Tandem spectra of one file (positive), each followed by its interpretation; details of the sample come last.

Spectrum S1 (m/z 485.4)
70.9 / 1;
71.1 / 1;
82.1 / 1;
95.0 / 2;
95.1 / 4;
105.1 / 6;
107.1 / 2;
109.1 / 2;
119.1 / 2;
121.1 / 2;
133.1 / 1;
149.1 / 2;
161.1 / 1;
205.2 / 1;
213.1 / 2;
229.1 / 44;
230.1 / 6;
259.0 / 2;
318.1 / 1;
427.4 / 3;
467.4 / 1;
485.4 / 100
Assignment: Best ion formula, uncertain: C31H49O4+. RT = 5.5 min

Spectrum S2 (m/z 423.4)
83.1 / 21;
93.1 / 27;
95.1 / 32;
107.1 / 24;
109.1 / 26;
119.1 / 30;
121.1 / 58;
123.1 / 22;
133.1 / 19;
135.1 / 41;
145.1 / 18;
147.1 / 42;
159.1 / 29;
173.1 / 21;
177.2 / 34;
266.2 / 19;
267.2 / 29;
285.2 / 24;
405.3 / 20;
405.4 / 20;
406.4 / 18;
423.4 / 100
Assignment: Best ion formula, uncertain: C30H47O+. RT = 5.4 min

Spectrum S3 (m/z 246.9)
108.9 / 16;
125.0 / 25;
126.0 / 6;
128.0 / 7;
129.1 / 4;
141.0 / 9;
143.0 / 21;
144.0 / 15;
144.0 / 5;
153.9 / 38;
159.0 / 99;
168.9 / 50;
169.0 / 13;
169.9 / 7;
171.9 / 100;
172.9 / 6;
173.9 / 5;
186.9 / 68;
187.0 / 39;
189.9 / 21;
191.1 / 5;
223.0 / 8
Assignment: Likely inorganic or metal-containing ion. A better scan would help confirm this. RT = 3.8 min

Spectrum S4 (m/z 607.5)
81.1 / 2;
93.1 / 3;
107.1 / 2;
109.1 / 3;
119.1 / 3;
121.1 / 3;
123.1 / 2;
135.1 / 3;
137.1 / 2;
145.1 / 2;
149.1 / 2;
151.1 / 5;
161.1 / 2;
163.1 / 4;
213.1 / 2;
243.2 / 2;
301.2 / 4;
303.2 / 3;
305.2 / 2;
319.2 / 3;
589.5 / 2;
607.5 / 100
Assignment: Best ion formula, uncertain: C40H63O4+. RT = 5.5 min

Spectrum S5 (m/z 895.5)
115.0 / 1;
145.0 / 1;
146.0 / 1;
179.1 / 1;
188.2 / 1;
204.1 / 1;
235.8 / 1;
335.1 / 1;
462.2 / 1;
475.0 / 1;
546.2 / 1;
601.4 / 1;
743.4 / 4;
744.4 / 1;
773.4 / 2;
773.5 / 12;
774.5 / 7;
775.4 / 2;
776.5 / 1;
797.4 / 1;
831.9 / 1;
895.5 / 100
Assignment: [M+Na]+ of C48H72O14; a weak lead is Glochierioside B, CC1(C)CC(OC(=O)c2ccccc2)C2(CO)C(O)CC3(C)C(=CCC4C5(C)CCC(OC6OCC(O)C(OC7OC(CO)C(O)C(O)C7O)C6O)C(C)(C)C5CCC43C)C2C1 or something close to it. RT = 3.6 min.
Possible structures for C48H72O14 [M+Na]+ (probability): Glochierioside B, CC1(C)CC(OC(=O)c2ccccc2)C2(CO)C(O)CC3(C)C(=CCC4C5(C)CCC(OC6OCC(O)C(OC7OC(CO)C(O)C(O)C7O)C6O)C(C)(C)C5CCC43C)C2C1, p=34%; none of these, p=66%

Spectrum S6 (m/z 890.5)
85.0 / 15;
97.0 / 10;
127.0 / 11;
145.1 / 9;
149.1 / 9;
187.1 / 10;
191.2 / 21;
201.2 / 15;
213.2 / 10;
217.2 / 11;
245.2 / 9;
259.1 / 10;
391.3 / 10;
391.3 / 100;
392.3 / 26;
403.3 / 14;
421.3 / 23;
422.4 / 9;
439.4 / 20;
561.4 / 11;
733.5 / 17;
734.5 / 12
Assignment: [M+NH4]+ of C48H72O14; probably Glochierioside B, CC1(C)CC(OC(=O)c2ccccc2)C2(CO)C(O)CC3(C)C(=CCC4C5(C)CCC(OC6OCC(O)C(OC7OC(CO)C(O)C(O)C7O)C6O)C(C)(C)C5CCC43C)C2C1 or a near isomer. Likely class: Prenol lipids. RT = 3.7 min.
Possible structures for C48H72O14 [M+NH4]+ (probability): Glochierioside B, CC1(C)CC(OC(=O)c2ccccc2)C2(CO)C(O)CC3(C)C(=CCC4C5(C)CCC(OC6OCC(O)C(OC7OC(CO)C(O)C(O)C7O)C6O)C(C)(C)C5CCC43C)C2C1, p=79%; CC1(C)CC(O)C2(COC(=O)c3ccccc3)C(O)CC3(C)C(=CCC4C5(C)CCC(OC6OCC(O)C(OC7OC(CO)C(O)C(O)C7O)C6O)C(C)(C)C5CCC43C)C2C1, p=5%; none of these, p=16%

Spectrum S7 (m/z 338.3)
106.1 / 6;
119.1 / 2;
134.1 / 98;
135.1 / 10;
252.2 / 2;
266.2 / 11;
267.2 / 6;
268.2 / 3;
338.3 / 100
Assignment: Likely CC(C)(C)CC(C)(C)c1ccc(Nc2ccc(C(C)(C)C)cc2)cc1 (C24H35N, [M+H]+). Likely class: Benzene and substituted derivatives. RT = 5.2 min.
Possible structures for C24H35N [M+H]+ (probability): CC(C)(C)CC(C)(C)c1ccc(Nc2ccc(C(C)(C)C)cc2)cc1, p=73%; none of these, p=27%

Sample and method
Instrument: Maxis II HD Bruker q-TOF
Preparation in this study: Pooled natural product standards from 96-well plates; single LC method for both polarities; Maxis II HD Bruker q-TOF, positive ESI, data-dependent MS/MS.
Run details: run type: standard
Dataset: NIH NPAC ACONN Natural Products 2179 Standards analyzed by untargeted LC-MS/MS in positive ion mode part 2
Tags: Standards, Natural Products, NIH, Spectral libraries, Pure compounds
